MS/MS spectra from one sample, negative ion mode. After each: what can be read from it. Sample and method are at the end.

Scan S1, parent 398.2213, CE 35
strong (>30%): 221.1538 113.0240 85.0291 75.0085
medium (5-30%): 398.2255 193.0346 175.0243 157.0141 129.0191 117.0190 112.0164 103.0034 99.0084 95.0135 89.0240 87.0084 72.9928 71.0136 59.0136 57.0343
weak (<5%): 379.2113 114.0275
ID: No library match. Tentative formulas, best first: C17H38NO5P2-, score 0.28. Small ions: 157.0141 C6H5O5-, 129.0191 C5H5O4-, 117.0190 C4H5O4-, 113.0240 C5H5O3-, 103.0034 C3H3O4-, 99.0084 C4H3O3-, 95.0135 C5H3O2-, 89.0240 C3H5O3-, 87.0084 C3H3O3-, 85.0291 C4H5O2-, 75.0085 C2H3O3-, 72.9928 C2HO3-, 71.0136 C3H3O2-, 59.0136 C2H3O2-, 57.0343 C3H5O-. Commonly read as 113.0240 (hexuronic acid or hexose fragment), though other structures fit. Retention time: 484 s.

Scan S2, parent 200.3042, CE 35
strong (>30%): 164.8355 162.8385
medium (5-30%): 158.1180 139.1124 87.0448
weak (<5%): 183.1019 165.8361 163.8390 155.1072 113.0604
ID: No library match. No confident formula. Retention time: 494 s.

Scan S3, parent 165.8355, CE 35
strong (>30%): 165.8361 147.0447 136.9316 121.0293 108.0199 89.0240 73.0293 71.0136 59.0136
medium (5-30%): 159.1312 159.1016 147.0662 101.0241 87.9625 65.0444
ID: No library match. No confident formula. The spectrum may be mixed. Retention time: 512 s.

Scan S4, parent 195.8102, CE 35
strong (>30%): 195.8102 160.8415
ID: Reads as inorganic or metal-containing ion. Retention time: 520 s.

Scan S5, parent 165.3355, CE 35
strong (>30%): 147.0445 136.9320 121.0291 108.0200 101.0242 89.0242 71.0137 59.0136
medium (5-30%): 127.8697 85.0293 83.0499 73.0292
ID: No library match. No confident formula. Retention time: 520 s.

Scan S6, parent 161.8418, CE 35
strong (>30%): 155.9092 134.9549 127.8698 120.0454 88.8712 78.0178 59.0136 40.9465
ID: Reads as inorganic or metal-containing ion. The spectrum may be mixed. Retention time: 555 s.

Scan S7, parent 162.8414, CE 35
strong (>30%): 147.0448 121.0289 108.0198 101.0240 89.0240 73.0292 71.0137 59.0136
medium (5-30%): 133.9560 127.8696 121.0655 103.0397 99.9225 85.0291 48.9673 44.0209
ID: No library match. No confident formula. Retention time: 562 s.

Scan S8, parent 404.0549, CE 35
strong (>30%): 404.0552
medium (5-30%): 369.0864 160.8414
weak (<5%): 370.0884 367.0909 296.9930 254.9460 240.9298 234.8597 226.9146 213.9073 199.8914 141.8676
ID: Reads as inorganic or metal-containing ion. Retention time: 577 s.

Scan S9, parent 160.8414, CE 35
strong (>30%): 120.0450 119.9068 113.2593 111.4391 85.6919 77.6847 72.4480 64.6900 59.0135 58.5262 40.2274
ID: Reads as inorganic or metal-containing ion. A better scan would help confirm this. Retention time: 591 s.

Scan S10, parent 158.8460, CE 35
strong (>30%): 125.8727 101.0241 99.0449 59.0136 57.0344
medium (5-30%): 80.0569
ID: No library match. No confident formula. The spectrum may be mixed. Retention time: 597 s.

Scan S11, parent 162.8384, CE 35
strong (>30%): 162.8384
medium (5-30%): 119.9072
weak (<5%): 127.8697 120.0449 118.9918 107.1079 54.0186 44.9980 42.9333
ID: Reads as inorganic or metal-containing ion. Retention time: 626 s.

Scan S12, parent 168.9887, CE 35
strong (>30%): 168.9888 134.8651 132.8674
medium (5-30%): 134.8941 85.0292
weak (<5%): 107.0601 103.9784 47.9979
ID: Reads as inorganic or metal-containing ion. Retention time: 633 s.

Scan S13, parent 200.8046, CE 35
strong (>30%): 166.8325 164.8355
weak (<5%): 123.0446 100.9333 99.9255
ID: Reads as inorganic or metal-containing ion. The spectrum may be mixed. Retention time: 651 s.

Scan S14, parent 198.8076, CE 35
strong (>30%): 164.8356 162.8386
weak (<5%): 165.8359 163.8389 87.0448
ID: Reads as inorganic or metal-containing ion. The spectrum may be mixed. Retention time: 685 s.

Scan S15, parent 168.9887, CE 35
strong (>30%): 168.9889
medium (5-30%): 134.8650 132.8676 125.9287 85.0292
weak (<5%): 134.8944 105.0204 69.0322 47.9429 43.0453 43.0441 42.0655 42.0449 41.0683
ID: Reads as inorganic or metal-containing ion. A better scan would help confirm this. Retention time: 713 s.

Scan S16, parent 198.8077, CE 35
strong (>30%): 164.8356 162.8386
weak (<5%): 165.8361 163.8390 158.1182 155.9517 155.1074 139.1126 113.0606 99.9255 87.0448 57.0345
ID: Reads as inorganic or metal-containing ion. The spectrum may be mixed. Retention time: 780 s.

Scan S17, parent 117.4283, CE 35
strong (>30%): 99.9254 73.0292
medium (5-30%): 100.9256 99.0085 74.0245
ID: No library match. No confident formula. Retention time: 787 s.

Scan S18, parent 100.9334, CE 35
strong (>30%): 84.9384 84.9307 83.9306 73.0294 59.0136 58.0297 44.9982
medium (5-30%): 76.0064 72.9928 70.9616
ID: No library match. No confident formula. Retention time: 788 s.

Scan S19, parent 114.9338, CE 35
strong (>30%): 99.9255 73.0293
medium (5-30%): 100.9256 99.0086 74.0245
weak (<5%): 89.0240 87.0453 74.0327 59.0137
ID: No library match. No confident formula. The spectrum may be mixed. Retention time: 795 s.

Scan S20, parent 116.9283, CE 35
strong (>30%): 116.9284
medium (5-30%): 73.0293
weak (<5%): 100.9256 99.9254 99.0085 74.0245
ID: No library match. No confident formula. Retention time: 799 s.

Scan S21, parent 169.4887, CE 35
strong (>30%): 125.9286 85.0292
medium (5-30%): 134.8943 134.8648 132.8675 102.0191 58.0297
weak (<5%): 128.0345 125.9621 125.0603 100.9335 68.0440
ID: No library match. No confident formula. Retention time: 799 s.

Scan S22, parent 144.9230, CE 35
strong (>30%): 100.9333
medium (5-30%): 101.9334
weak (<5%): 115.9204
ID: Reads as inorganic or metal-containing ion. A better scan would help confirm this. Retention time: 819 s.

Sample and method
Mass spectrometer: Thermo Orbitrap Exploris 480
Preparation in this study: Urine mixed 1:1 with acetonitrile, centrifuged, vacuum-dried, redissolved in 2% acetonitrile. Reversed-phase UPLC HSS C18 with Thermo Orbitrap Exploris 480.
Run type: pooled QC
Sample: sample source: Solvent Mixture; material: Urine
Project: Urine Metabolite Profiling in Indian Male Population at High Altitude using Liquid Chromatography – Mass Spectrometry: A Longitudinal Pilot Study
